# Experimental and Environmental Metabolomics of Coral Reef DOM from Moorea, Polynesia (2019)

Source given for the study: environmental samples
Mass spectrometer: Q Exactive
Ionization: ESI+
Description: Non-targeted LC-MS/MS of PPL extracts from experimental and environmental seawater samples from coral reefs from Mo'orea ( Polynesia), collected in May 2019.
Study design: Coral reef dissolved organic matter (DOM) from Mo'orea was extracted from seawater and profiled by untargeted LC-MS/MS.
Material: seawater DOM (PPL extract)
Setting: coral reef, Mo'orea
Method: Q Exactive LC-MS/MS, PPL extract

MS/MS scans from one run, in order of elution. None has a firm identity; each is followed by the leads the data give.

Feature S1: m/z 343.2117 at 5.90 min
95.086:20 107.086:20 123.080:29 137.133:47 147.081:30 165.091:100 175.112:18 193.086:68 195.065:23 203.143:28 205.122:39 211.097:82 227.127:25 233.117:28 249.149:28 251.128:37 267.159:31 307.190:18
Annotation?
Likely formula C18H30O6 ([M+H]+, ion C18H31O6+).
Fragment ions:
m/z 307.190 C18H27O4+
m/z 267.159 C15H23O4+
m/z 249.149 C15H21O3+
m/z 227.127 C12H19O4+
m/z 211.097 C11H15O4+
m/z 175.112 C12H15O+
m/z 165.091 C10H13O2+
m/z 147.081 C10H11O+
m/z 137.133 C10H17+
m/z 123.080 C8H11O+
m/z 107.086 C8H11+
m/z 95.086 C7H11+

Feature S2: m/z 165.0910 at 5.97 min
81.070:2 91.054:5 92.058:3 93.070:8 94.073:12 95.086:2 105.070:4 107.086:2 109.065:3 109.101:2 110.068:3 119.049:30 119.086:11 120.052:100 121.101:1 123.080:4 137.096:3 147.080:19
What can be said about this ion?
Likely formula C10H12O2 ([M+H]+, ion C10H13O2+).

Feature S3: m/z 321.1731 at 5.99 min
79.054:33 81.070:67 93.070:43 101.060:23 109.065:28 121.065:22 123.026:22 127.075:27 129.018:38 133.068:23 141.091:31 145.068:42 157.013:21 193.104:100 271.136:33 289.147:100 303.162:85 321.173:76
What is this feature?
Formula candidates: C15H29O5S+ 0.83. Top candidate: [M+H]+ of C15H28O5S. If C15H29O5S+: assigned ions: 303.162 C15H27O4S+, 289.147 C14H25O4S+, 271.136 C14H23O3S+, 193.104 C12H17S+, 145.068 C7H13OS+, 141.091 C8H13O2+, 133.068 C6H13OS+, 129.018 C5H5O4+, 127.075 C7H11O2+, 123.026 C7H7S+, 121.065 C8H9O+, 109.065 C7H9O+, 101.060 C5H9O2+, 93.070 C7H9+, 81.070 C6H9+, 79.054 C6H7+. Mass differences fit H2O to 303.162, CH4O to 289.147.

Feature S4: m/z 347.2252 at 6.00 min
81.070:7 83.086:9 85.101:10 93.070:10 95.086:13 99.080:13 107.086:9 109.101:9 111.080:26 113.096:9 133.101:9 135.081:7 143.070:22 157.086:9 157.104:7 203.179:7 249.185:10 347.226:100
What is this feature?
Formula candidates: C18H35O4S+ 0.41. Low-mass fragments fit 157.086 C8H13O3+, 143.070 C7H11O3+, 135.081 C9H11O+, 133.101 C10H13+, 113.096 C7H13O+, 111.080 C7H11O+, 109.101 C8H13+, 107.086 C8H11+, 99.080 C6H11O+, 95.086 C7H11+, 93.070 C7H9+, 85.101 C6H13+, 83.086 C6H11+, 81.070 C6H9+.

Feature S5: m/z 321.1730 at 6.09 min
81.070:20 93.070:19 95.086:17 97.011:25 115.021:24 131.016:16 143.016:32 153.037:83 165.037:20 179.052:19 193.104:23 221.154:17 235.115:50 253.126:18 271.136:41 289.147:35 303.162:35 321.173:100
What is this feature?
Formula candidates: C15H29O5S+ 0.81. Top candidate: [M+H]+ of C15H28O5S. If C15H29O5S+: fragment formulas: 303.162 C15H27O4S+, 289.147 C14H25O4S+, 271.136 C14H23O3S+, 253.126 C14H21O2S+, 235.115 C14H19OS+, 221.154 C14H21O2+, 193.104 C12H17S+, 165.037 C9H9OS+, 153.037 C8H9OS+, 143.016 C6H7O2S+, 131.016 C5H7O2S+, 115.021 C5H7OS+, 97.011 C5H5S+, 95.086 C7H11+, 93.070 C7H9+, 81.070 C6H9+. Mass differences fit H2O to 303.162, CH4O to 289.147.

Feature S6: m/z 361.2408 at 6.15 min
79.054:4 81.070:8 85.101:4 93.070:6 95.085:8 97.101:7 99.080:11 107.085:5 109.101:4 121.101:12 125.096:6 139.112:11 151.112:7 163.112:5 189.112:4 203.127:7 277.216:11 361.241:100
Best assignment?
Formula candidates: C19H37O4S+ 0.58. Top candidate: [M+H]+ of C19H36O4S. If C19H37O4S+: peaks explained: 277.216 C18H29O2+, 203.127 C10H19O4+, 189.112 C9H17O4+, 163.112 C11H15O+, 151.112 C10H15O+, 139.112 C9H15O+, 125.096 C8H13O+, 109.101 C8H13+, 107.085 C8H11+, 99.080 C6H11O+, 97.101 C7H13+, 95.085 C7H11+, 93.070 C7H9+, 85.101 C6H13+, 81.070 C6H9+, 79.054 C6H7+.

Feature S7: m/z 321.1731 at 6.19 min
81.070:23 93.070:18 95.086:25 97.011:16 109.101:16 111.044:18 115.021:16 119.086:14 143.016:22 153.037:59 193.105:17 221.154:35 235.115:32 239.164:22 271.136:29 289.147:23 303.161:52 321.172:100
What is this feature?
Mass differences fit CH4O to 289.147. Low-mass fragments fit 119.086 C9H11+, 111.044 C6H7O2+, 109.101 C8H13+, 95.086 C7H11+, 93.070 C7H9+, 81.070 C6H9+.

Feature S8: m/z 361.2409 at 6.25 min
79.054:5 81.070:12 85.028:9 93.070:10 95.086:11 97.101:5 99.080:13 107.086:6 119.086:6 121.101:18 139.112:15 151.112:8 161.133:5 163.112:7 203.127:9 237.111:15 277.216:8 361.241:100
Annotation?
Low-mass fragments fit 161.133 C12H17+, 151.112 C10H15O+, 139.112 C9H15O+, 119.086 C9H11+, 107.086 C8H11+, 99.080 C6H11O+, 97.101 C7H13+, 95.086 C7H11+, 93.070 C7H9+, 85.028 C4H5O2+, 81.070 C6H9+, 79.054 C6H7+.

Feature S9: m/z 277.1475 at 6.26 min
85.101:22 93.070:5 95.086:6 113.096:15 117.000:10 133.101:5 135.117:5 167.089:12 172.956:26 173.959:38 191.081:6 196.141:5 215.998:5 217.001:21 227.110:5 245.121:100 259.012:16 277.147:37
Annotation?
Mass differences fit CH4O to 245.121. Low-mass fragments fit 113.096 C7H13O+, 95.086 C7H11+, 93.070 C7H9+, 85.101 C6H13+.

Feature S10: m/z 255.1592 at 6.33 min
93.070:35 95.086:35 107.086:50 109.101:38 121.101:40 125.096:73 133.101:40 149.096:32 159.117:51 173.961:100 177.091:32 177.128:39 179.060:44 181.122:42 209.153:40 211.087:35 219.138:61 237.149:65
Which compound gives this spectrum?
Ion formula C14H23O4+; adduct and structure open.
Fragment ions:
m/z 237.149 C14H21O3+
m/z 219.138 C14H19O2+
m/z 209.153 C13H21O2+
m/z 181.122 C11H17O2+
m/z 177.128 C12H17O+
m/z 177.091 C11H13O2+
m/z 159.117 C12H15+
m/z 149.096 C10H13O+
m/z 133.101 C10H13+
m/z 125.096 C8H13O+
m/z 109.101 C8H13+
m/z 107.086 C8H11+
m/z 95.086 C7H11+
m/z 93.070 C7H9+

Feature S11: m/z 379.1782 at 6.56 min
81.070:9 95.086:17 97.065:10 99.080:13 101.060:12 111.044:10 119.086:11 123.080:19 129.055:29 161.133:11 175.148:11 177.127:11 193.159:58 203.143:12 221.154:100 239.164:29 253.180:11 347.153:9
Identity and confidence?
Formula candidates: C17H31O7S+ 0.55; C19H28N2O4P+ 0.40. Top candidate: [M+H]+ of C17H30O7S. If C17H31O7S+: main product ions: 347.153 C16H27O6S+, 253.180 C15H25O3+, 239.164 C14H23O3+, 221.154 C14H21O2+, 203.143 C14H19O+, 193.159 C13H21O+, 177.127 C12H17O+, 175.148 C13H19+, 161.133 C12H17+, 129.055 C6H9O3+, 123.080 C8H11O+, 119.086 C9H11+, 111.044 C6H7O2+, 101.060 C5H9O2+, 99.080 C6H11O+, 97.065 C6H9O+, 95.086 C7H11+, 81.070 C6H9+.

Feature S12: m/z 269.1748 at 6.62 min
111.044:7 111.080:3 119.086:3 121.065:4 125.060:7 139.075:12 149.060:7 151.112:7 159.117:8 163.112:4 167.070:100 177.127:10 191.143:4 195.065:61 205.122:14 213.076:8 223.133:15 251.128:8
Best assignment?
Likely formula C15H24O4 ([M+H]+, ion C15H25O4+).
Fragment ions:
m/z 223.133 C13H19O3+
m/z 205.122 C13H17O2+
m/z 177.127 C12H17O+
m/z 167.070 C9H11O3+
m/z 159.117 C12H15+
m/z 151.112 C10H15O+
m/z 139.075 C8H11O2+
m/z 125.060 C7H9O2+
m/z 121.065 C8H9O+
m/z 111.044 C6H7O2+

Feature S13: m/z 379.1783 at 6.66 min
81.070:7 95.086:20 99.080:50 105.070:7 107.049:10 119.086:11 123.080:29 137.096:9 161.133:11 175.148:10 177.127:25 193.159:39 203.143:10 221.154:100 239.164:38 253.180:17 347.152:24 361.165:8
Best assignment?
Formula candidates: C17H31O7S+ 0.62; C19H28N2O4P+ 0.34. Top candidate: [M+H]+ of C17H30O7S. If C17H31O7S+: main product ions: 347.152 C16H27O6S+, 253.180 C15H25O3+, 239.164 C14H23O3+, 221.154 C14H21O2+, 203.143 C14H19O+, 193.159 C13H21O+, 177.127 C12H17O+, 175.148 C13H19+, 161.133 C12H17+, 137.096 C9H13O+, 123.080 C8H11O+, 119.086 C9H11+, 107.049 C7H7O+, 105.070 C8H9+, 99.080 C6H11O+, 95.086 C7H11+, 81.070 C6H9+. Mass differences fit CH4O to 347.152.

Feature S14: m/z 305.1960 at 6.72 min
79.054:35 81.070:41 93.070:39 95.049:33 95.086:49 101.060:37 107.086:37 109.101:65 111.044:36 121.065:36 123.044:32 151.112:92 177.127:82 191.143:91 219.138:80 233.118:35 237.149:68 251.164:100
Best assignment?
Likely formula C15H28O6 ([M+H]+, ion C15H29O6+).
Fragment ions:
m/z 251.164 C15H23O3+
m/z 237.149 C14H21O3+
m/z 219.138 C14H19O2+
m/z 191.143 C13H19O+
m/z 177.127 C12H17O+
m/z 151.112 C10H15O+
m/z 123.044 C7H7O2+
m/z 121.065 C8H9O+
m/z 111.044 C6H7O2+
m/z 109.101 C8H13+
m/z 107.086 C8H11+
m/z 101.060 C5H9O2+
m/z 95.086 C7H11+
m/z 95.049 C6H7O+
m/z 93.070 C7H9+
m/z 81.070 C6H9+
m/z 79.054 C6H7+

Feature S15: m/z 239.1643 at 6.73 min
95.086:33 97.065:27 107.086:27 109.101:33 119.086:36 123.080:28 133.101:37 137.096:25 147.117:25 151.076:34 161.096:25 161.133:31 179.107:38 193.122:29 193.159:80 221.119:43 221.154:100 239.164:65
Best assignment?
Likely formula C14H22O3 ([M+H]+, ion C14H23O3+).
Fragment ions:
m/z 239.164 C14H23O3+ precursor
m/z 221.154 C14H21O2+
m/z 193.159 C13H21O+
m/z 193.122 C12H17O2+
m/z 179.107 C11H15O2+
m/z 161.133 C12H17+
m/z 161.096 C11H13O+
m/z 151.076 C9H11O2+
m/z 147.117 C11H15+
m/z 137.096 C9H13O+
m/z 133.101 C10H13+
m/z 123.080 C8H11O+
m/z 119.086 C9H11+
m/z 109.101 C8H13+
m/z 107.086 C8H11+
m/z 97.065 C6H9O+
m/z 95.086 C7H11+

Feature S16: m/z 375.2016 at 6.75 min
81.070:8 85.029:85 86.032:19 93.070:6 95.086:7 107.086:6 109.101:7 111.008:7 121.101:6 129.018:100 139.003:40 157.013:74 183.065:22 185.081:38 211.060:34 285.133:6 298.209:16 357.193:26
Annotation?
Likely formula C18H30O8 ([M+H]+, ion C18H31O8+).
Fragment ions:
m/z 285.133 C14H21O6+
m/z 185.081 C9H13O4+
m/z 183.065 C9H11O4+
m/z 157.013 C6H5O5+
m/z 129.018 C5H5O4+
m/z 111.008 C5H3O3+
m/z 109.101 C8H13+
m/z 107.086 C8H11+
m/z 95.086 C7H11+
m/z 93.070 C7H9+
m/z 85.029 C4H5O2+
m/z 81.070 C6H9+

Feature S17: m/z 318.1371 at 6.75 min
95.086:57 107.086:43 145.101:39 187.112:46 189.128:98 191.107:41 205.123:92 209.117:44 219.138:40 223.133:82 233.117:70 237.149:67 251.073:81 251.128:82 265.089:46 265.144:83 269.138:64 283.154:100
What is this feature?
Likely formula C14H20O5S ([M+NH4]+, ion C14H24NO5S+). This scan alone may not settle the call.
Fragment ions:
m/z 269.138 C14H21O5+
m/z 265.089 C14H17O3S+
m/z 251.128 C14H19O4+
m/z 251.073 C13H15O3S+
m/z 237.149 C14H21O3+
m/z 233.117 C14H17O3+
m/z 223.133 C13H19O3+
m/z 219.138 C14H19O2+
m/z 209.117 C12H17O3+
m/z 205.123 C13H17O2+
m/z 191.107 C12H15O2+
m/z 189.128 C13H17O+
m/z 187.112 C13H15O+
m/z 145.101 C11H13+
m/z 107.086 C8H11+
m/z 95.086 C7H11+

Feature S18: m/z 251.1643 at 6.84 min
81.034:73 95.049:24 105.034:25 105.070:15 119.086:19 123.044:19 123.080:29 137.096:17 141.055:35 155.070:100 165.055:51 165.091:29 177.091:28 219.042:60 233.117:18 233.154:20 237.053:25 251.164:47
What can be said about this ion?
Likely formula C15H22O3 ([M+H]+, ion C15H23O3+).
Fragment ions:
m/z 251.164 C15H23O3+ precursor
m/z 233.154 C15H21O2+
m/z 177.091 C11H13O2+
m/z 165.091 C10H13O2+
m/z 165.055 C9H9O3+
m/z 155.070 C8H11O3+
m/z 141.055 C7H9O3+
m/z 137.096 C9H13O+
m/z 123.080 C8H11O+
m/z 123.044 C7H7O2+
m/z 119.086 C9H11+
m/z 105.070 C8H9+
m/z 105.034 C7H5O+
m/z 95.049 C6H7O+
m/z 81.034 C5H5O+

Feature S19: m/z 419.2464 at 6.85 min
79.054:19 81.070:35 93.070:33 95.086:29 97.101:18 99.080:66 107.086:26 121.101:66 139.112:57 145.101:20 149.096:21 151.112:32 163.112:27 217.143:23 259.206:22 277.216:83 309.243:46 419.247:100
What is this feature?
Best ion formula, uncertain: C20H36NO8+. The selected precursor is its M+1 isotope peak.

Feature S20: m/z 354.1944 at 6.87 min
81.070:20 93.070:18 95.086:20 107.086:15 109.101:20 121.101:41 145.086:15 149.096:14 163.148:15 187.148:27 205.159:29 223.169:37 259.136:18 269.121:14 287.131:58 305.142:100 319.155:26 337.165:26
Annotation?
Formula candidates: C15H32NO6S+ 0.73; C18H29ClN3O2+ 0.23. If C15H32NO6S+: peaks explained: 305.142 C14H25O5S+, 287.131 C14H23O4S+, 269.121 C14H21O3S+, 259.136 C13H23O3S+, 223.169 C14H23O2+, 205.159 C14H21O+, 187.148 C14H19+, 163.148 C12H19+, 149.096 C10H13O+, 145.086 C7H13O3+, 109.101 C8H13+, 107.086 C8H11+, 95.086 C7H11+, 93.070 C7H9+, 81.070 C6H9+.

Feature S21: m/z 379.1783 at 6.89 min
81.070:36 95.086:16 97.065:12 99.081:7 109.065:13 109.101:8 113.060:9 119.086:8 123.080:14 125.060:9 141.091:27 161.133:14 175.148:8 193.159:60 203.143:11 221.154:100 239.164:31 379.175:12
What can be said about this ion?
Formula candidates: C17H31O7S+ 0.60; C19H28N2O4P+ 0.36. Top candidate: [M+H]+ of C17H30O7S. If C17H31O7S+: peaks explained: 239.164 C14H23O3+, 221.154 C14H21O2+, 203.143 C14H19O+, 193.159 C13H21O+, 175.148 C13H19+, 161.133 C12H17+, 141.091 C8H13O2+, 125.060 C7H9O2+, 123.080 C8H11O+, 119.086 C9H11+, 113.060 C6H9O2+, 109.101 C8H13+, 109.065 C7H9O+, 99.081 C6H11O+, 97.065 C6H9O+, 95.086 C7H11+, 81.070 C6H9+.

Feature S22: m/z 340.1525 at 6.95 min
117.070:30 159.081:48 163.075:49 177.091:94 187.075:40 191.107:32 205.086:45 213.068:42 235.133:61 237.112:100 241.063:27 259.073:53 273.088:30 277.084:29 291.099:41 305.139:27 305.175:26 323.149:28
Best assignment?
Best ion formula, uncertain: C14H27ClNO6+.
Fragment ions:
m/z 291.099 C13H20ClO5+
m/z 277.084 C12H18ClO5+
m/z 259.073 C12H16ClO4+
m/z 241.063 C12H14ClO3+
m/z 235.133 C14H19O3+
m/z 213.068 C11H14ClO2+
m/z 191.107 C12H15O2+
m/z 187.075 C12H11O2+
m/z 177.091 C11H13O2+
m/z 163.075 C10H11O2+
m/z 159.081 C11H11O+
m/z 117.070 C9H9+

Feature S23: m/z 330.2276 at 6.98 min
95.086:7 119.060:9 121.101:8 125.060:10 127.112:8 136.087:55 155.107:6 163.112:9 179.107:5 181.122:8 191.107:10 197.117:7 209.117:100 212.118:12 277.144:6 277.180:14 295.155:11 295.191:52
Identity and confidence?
Likely formula C17H28O5 ([M+NH4]+, ion C17H32NO5+).

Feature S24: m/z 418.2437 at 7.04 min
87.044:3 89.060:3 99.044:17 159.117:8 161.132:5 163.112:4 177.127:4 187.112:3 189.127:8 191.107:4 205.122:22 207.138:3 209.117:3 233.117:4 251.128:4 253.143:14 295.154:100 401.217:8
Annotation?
Ion formula C20H36NO8+; adduct and structure open. Some main peaks are unassigned, so the spectrum may be mixed.

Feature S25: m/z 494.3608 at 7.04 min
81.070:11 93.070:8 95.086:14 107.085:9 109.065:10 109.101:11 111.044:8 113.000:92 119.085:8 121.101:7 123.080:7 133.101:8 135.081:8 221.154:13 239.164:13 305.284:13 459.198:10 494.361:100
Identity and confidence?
Formula candidates: C25H53NO6P+ 0.59. Top candidate: [M+H]+ of C25H52NO6P. If C25H53NO6P+: fragment formulas: 239.164 C14H23O3+, 221.154 C14H21O2+, 135.081 C9H11O+, 133.101 C10H13+, 123.080 C8H11O+, 119.085 C9H11+, 113.000 CH6O4P+, 111.044 C6H7O2+, 109.101 C8H13+, 109.065 C7H9O+, 107.085 C8H11+, 95.086 C7H11+, 93.070 C7H9+, 81.070 C6H9+.
